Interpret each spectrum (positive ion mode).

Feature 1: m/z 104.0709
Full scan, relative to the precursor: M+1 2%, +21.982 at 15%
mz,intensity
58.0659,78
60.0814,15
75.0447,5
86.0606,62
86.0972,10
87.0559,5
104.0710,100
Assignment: [M+H]+ of C4H9NO2; a weak lead is 3-aminoisobutanoic acid, CC(CN)C(=O)O or something close to it. Eluted at 5.4 min. CE 35.
Annotated peaks: m/z 104.0710 precursor | m/z 86.0606 C4H8NO+ (loss of H2O) | m/z 75.0447 C3H7O2+ (loss of CH3N) | m/z 60.0814 C3H10N+ (loss of CO2) | m/z 58.0659 C3H8N+ (loss of CH2O2)
Candidates for C4H9NO2 [M+H]+, with the chance of each: 3-aminoisobutanoic acid, CC(CN)C(=O)O 0.34 | none of these 0.66

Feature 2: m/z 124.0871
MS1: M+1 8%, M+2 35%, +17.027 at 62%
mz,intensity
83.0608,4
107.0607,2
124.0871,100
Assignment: Composition C6H10N3+; not identified further. Class: Diazines. A better scan would help confirm this. Eluted at 5.7 min. CE 35.
Annotated peaks: m/z 124.0871 precursor | m/z 107.0607 C6H7N2+ (loss of NH3) | m/z 83.0608 C4H7N2+ (loss of C2H3N)

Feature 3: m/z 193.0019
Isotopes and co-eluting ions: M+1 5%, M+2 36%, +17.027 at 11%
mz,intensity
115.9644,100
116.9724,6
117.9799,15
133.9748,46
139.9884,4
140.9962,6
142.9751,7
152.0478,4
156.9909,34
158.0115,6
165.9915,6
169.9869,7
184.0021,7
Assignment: Reads as inorganic or metal-containing ion. Eluted at 5.6 min. CE 35.

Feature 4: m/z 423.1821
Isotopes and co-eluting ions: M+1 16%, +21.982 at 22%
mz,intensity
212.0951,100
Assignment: Best ion formula, uncertain: C14H35N2O8S2+. This ion alone may not settle the call. Eluted at 5.3 min. CE 35.

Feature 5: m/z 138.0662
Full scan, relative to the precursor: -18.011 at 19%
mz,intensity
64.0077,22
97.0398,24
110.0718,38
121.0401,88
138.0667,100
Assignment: C6H8N3O+; most likely C6H7N3O as [M+H]+. No structure assigned. Eluted at 5.6 min. CE 35.
Annotated peaks: m/z 138.0667 precursor | m/z 121.0401 C6H5N2O+ (loss of NH3) | m/z 110.0718 C5H8N3+ (loss of CO) | m/z 97.0398 C4H5N2O+ (loss of C2H3N)
Candidates for C6H7N3O [M+H]+, with the chance of each: isoniazid, NNC(=O)c1ccncc1 0.32 | 2,5,6,7-tetrahydropyrrolo[3,4-c]pyridazin-3-one, O=c1cc2c(n[nH]1)CNC2 0.04 | none of these 0.64

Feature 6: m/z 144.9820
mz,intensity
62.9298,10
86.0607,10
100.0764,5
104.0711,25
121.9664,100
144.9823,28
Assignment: Reads as inorganic or metal-containing ion. A better scan would help confirm this. Eluted at 5.4 min. CE 35.

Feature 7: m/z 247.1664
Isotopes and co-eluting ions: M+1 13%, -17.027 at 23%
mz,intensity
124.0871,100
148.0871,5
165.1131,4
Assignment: Best ion formula, uncertain: C12H19N6+. Eluted at 5.3 min. CE 35.
Annotated peaks: m/z 165.1131 C8H13N4+ (loss of C4H6N2) | m/z 148.0871 C8H10N3+ (loss of C4H9N3) | m/z 124.0871 C6H10N3+

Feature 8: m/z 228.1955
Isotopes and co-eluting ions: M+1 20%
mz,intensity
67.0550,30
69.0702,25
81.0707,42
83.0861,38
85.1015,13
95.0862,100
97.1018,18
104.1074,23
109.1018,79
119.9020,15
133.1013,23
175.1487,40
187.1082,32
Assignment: C13H26NO2+; most likely C13H25NO2 as [M+H]+. No structure assigned. Eluted at 5.7 min. CE 35.
Annotated peaks: m/z 175.1487 C13H19+ (loss of 2 H2O + NH3) | m/z 133.1013 C10H13+ (loss of C3H13NO2) | m/z 109.1018 C8H13+ | m/z 104.1074 C5H14NO+ | m/z 97.1018 C7H13+ | m/z 95.0862 C7H11+ | m/z 85.1015 C6H13+ | m/z 83.0861 C6H11+ | m/z 81.0707 C6H9+ | m/z 69.0702 C5H9+ | m/z 67.0550 C5H7+

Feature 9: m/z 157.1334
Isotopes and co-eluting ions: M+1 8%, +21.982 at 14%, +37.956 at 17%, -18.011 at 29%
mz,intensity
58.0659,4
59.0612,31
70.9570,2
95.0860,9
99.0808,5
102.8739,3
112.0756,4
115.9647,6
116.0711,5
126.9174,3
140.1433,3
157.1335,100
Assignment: C8H17N2O+; most likely C8H16N2O as [M+H]+. No structure assigned. Eluted at 5.3 min. CE 35.
Annotated peaks: m/z 157.1335 precursor | m/z 112.0756 C6H10NO+ (loss of C2H7N) | m/z 99.0808 C6H11O+ (loss of C2H6N2) | m/z 95.0860 C7H11+ (loss of CH6N2O) | m/z 59.0612 C2H7N2+ (loss of C6H10O) | m/z 58.0659 C3H8N+ (loss of C5H9NO)

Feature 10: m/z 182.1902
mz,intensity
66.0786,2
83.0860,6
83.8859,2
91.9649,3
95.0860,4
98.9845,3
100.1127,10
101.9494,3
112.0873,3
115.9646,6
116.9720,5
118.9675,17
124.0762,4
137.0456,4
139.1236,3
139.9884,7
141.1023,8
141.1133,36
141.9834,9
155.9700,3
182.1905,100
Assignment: Best ion formula, uncertain: C12H24N+. The spectrum may be mixed. Eluted at 5.4 min. CE 35.

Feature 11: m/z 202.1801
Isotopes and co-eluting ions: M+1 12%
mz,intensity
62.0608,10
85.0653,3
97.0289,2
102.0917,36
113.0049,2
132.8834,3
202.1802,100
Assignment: [M+H]+ of C11H23NO2; a weak lead is 4-Hydroxy-1-(2-hydroxyethyl)-2,2,6,6-tetramethylpiperidine, CC1(C)CC(O)CC(C)(C)N1CCO or something close to it. Class: Piperidines. Eluted at 5.6 min. CE 35.
Annotated peaks: m/z 202.1802 precursor | m/z 102.0917 C5H12NO+ | m/z 85.0653 C5H9O+ | m/z 62.0608 C2H8NO+
Candidates for C11H23NO2 [M+H]+, with the chance of each: 4-Hydroxy-1-(2-hydroxyethyl)-2,2,6,6-tetramethylpiperidine, CC1(C)CC(O)CC(C)(C)N1CCO 0.39 | 1-(2-hydroxyethyl)-2,2,5,6-tetramethylpiperidin-4-ol, CC1C(O)CC(C)(C)N(CCO)C1C 0.04 | 1-(2-hydroxyethyl)-2,2,5,5-tetramethylpiperidin-4-ol, CC1(C)CN(CCO)C(C)(C)CC1O 0.04 | none of these 0.53

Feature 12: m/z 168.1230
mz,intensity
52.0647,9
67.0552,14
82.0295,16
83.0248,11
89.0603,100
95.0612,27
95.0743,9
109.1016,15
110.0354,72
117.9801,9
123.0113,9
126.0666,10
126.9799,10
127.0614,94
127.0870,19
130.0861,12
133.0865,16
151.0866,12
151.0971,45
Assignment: [M+NH4]+ of C6H14O4; a weak lead is Triethylene glycol, OCCOCCOCCO or something close to it. The spectrum may be mixed. Eluted at 5.5 min. CE 35.

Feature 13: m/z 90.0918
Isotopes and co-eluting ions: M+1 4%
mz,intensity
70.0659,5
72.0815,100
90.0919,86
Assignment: [M+H]+ of C4H11NO; a weak lead is Dimethylethanolamine, CN(C)CCO or something close to it. Class: Organonitrogen compounds. Eluted at 5.6 min. CE 35.
Annotated peaks: m/z 90.0919 precursor | m/z 72.0815 C4H10N+ (loss of H2O)
Candidates for C4H11NO [M+H]+, with the chance of each: Dimethylethanolamine, CN(C)CCO 0.45 | none of these 0.55

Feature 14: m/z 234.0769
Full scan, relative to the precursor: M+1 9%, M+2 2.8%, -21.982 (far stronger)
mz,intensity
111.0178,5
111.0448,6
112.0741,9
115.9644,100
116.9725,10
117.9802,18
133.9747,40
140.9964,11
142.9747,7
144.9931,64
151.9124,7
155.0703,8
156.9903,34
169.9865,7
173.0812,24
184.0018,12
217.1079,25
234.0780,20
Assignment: Composition C7H17NNaO4S+; not identified further. This ion alone may not settle the call. Much of the strong signal is not assigned to this ion. Eluted at 5.6 min. CE 35.

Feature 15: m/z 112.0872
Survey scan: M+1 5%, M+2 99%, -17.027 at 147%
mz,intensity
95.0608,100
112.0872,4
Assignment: Best ion formula, uncertain: C5H10N3+. This ion alone may not settle the call. Eluted at 5.4 min. CE 35.
Annotated peaks: m/z 112.0872 precursor | m/z 95.0608 C5H7N2+ (loss of NH3)

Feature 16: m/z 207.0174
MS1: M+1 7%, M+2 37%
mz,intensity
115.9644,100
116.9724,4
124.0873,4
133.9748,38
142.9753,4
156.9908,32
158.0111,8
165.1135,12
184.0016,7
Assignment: Reads as inorganic or metal-containing ion. Eluted at 5.6 min. CE 35.

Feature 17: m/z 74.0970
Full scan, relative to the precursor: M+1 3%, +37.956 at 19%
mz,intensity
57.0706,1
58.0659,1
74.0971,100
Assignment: Best ion formula, uncertain: C4H12N+. Class: Organonitrogen compounds. A better scan would help confirm this. Eluted at 5.3 min. CE 35.
Annotated peaks: m/z 74.0971 precursor | m/z 58.0659 C3H8N+ (loss of CH4) | m/z 57.0706 C4H9+ (loss of NH3)
Candidates for C4H11N [M+H]+, with the chance of each: N-Butylamine, CCCCN 0.25 | Isobutylamine, CC(C)CN 0.15 | Sec-Butylamine, CCC(C)N 0.08 | Diethylamine, CCNCC 0.06 | Tert-Butylamine, CC(C)(C)N 0.04 | none of these 0.42

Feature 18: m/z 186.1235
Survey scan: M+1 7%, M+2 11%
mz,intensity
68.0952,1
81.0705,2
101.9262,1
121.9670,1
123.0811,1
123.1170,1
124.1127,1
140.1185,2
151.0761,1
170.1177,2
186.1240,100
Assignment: Composition C8H16N3O2+; not identified further. This ion alone may not settle the call. Eluted at 5.4 min. CE 35.

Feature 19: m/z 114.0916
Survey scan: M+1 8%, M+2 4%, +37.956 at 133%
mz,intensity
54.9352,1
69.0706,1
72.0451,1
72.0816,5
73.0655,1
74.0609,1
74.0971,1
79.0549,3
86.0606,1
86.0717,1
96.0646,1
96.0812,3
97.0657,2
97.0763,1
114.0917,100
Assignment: C6H12NO+; most likely C6H13NO2 as [M+H-H2O]+. No structure assigned. A better scan would help confirm this. Eluted at 5.7 min. CE 35.
Annotated peaks: m/z 114.0917 precursor | m/z 97.0657 C6H9O+ (loss of NH3) | m/z 96.0812 C6H10N+ (loss of H2O) | m/z 86.0606 C4H8NO+ (loss of C2H4) | m/z 79.0549 C6H7+ (loss of H2O + NH3) | m/z 74.0609 C3H8NO+ (loss of C3H4) | m/z 73.0655 C4H9O+ (loss of C2H3N) | m/z 72.0816 C4H10N+ (loss of C2H2O) | m/z 72.0451 C3H6NO+ (loss of C3H6) | m/z 69.0706 C5H9+ (loss of CH3NO)
Candidates, with the chance of each: 5-amino-3-methylpentanoic acid, CC(CCN)CC(=O)O as [M+H-H2O]+ 0.04 | Caprolactam, OC1=NCCCCC1 as [M+H]+ 0.03 | 4-amino-3-methylpentanoic acid, CC(N)C(C)CC(=O)O as [M+H-H2O]+ 0.03 | 5-aminohexanoic acid, CC(N)CCCC(=O)O as [M+H-H2O]+ 0.03 | none of these 0.87

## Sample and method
Run details: a blank or control run
